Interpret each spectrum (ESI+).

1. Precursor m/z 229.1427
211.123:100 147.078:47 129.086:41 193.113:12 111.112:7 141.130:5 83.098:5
Tentative composition C12H21O4+. A better scan would help confirm this. Some main peaks are unassigned, so the spectrum may be mixed. RT 495 s.

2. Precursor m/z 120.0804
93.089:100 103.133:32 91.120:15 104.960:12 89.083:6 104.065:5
Tentative composition C8H10N+. A better scan would help confirm this. Some main peaks are unassigned, so the spectrum may be mixed. RT 498 s.

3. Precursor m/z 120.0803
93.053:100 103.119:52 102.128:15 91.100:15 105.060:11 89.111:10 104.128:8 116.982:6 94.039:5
Tentative composition C8H10N+. A better scan would help confirm this. Some main peaks are unassigned, so the spectrum may be mixed. RT 497 s.

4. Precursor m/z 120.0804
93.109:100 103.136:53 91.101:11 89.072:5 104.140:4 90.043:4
Tentative composition C8H10N+. A better scan would help confirm this. Some main peaks are unassigned, so the spectrum may be mixed. RT 496 s.

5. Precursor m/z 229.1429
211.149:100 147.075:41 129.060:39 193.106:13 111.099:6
Tentative composition C12H21O4+. A better scan would help confirm this. Some main peaks are unassigned, so the spectrum may be mixed. RT 496 s.

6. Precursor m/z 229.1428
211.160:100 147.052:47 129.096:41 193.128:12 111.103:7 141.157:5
Tentative composition C12H21O4+. A better scan would help confirm this. Some main peaks are unassigned, so the spectrum may be mixed. RT 498 s.

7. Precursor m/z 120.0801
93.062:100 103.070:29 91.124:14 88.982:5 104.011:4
Tentative composition C8H10N+. A better scan would help confirm this. Some main peaks are unassigned, so the spectrum may be mixed. RT 495 s.

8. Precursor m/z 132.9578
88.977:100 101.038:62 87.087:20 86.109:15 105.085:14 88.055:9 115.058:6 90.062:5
Reads as inorganic or metal-containing ion. A better scan would help confirm this. RT 497 s.

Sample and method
Organism: Homo sapiens
MS platform: LTQ Orbitrap Velos (Thermo Scientific)
Preparation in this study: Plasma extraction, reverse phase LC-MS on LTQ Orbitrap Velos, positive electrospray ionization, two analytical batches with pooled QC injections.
This injection: material: maternal plasma
Dataset: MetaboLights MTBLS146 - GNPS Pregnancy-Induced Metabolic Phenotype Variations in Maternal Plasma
